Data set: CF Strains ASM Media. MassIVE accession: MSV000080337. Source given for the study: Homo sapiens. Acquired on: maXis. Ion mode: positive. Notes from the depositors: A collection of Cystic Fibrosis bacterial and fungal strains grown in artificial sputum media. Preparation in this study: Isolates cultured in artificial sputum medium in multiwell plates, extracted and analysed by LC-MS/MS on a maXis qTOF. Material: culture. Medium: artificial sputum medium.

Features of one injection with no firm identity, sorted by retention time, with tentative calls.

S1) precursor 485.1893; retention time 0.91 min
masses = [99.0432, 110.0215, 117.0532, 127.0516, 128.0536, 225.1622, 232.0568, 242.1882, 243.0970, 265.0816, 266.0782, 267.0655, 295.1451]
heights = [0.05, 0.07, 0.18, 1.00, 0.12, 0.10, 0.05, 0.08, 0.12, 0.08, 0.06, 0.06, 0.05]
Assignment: Best ion formula, uncertain: C20H29N4O10+. This scan alone may not settle the call.
Possible structures for C10H14N2O5 [2M+H]+ (probability): Thymidine, Cc1cn(C2CC(O)C(CO)O2)c(=O)[nH]c1=O, p=0.30; not listed, p=0.70
Annotated peaks: 99.0432 C5H7O2+; 127.0516 C5H7N2O2+; 225.1622 C17H21+; 232.0568 C7H10N3O6+; 243.0970 C10H15N2O5+; 265.0816 C12H13N2O5+; 266.0782 C11H12N3O5+; 295.1451 C18H19N2O2+ (loss of C2H10N2O8)

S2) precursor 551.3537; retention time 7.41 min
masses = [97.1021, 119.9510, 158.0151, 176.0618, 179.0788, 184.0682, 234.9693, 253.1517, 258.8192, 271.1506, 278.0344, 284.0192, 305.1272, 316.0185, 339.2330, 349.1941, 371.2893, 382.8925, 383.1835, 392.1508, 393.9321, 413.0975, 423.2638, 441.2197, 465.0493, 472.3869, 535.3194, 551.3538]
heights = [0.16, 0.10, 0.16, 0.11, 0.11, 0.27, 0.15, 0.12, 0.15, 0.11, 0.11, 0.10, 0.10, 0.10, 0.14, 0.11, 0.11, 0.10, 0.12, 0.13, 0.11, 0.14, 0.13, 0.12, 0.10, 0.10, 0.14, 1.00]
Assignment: Mass differences fit C6H12O6 to 371.2893. Low-mass fragments fit 97.1021 C7H13+. Formula: undetermined. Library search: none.

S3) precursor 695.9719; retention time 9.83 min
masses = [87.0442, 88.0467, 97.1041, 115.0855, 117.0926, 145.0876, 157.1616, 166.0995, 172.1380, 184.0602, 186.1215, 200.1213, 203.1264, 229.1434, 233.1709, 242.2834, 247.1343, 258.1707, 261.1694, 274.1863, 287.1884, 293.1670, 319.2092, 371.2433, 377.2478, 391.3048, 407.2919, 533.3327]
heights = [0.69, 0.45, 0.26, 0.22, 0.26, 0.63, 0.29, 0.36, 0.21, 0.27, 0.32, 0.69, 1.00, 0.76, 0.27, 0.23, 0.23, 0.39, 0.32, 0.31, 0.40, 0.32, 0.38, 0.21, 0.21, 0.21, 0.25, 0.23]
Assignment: Low-mass fragments fit 115.0855 C5H11N2O+, 87.0442 C4H7O2+. Formula: undetermined. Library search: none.

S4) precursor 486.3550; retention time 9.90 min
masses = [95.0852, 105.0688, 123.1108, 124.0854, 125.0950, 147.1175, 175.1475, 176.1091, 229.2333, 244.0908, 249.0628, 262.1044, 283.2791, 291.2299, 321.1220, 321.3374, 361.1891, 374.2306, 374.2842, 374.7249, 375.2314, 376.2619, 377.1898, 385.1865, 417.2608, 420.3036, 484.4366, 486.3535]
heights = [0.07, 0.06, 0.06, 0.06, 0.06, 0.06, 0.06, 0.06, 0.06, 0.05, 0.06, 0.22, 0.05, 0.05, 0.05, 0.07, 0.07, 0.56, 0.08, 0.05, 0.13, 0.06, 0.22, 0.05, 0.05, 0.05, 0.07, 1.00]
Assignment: Low-mass fragments fit 147.1175 C11H15+, 95.0852 C7H11+. Formula: undetermined. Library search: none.

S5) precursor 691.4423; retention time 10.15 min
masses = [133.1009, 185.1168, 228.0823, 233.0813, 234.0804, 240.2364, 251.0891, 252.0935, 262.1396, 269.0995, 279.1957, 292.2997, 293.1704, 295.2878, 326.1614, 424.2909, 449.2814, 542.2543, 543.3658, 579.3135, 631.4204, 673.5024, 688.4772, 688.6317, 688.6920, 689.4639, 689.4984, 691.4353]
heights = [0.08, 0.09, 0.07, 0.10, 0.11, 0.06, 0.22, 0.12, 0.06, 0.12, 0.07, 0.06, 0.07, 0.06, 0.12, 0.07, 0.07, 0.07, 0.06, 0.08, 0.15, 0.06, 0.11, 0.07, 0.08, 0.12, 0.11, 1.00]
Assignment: Mass differences fit C2H4O2 to 631.4204. Formula: undetermined. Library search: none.

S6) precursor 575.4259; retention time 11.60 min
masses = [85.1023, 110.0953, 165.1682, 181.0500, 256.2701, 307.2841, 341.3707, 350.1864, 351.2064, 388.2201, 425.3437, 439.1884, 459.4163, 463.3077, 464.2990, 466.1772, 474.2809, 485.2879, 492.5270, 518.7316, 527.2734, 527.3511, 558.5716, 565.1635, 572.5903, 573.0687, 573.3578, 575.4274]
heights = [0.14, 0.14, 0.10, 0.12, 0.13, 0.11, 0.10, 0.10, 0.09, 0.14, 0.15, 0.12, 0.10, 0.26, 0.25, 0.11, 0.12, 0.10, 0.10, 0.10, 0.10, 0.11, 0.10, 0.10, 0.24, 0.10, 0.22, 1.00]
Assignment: Best ion formula, uncertain: C33H60NaO6+. This scan alone may not settle the call.

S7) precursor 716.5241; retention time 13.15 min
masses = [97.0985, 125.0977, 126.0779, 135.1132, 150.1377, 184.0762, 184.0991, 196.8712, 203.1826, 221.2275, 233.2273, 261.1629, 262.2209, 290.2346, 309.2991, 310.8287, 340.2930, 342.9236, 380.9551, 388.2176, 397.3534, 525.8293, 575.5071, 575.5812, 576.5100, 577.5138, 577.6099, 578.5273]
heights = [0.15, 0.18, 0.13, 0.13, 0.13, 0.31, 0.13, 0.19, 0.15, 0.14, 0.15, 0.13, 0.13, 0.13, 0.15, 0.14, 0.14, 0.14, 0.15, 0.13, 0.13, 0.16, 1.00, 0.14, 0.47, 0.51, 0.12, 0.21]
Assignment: Best ion formula, uncertain: C39H75NO8P+. Much of the strong signal is not assigned to this ion.
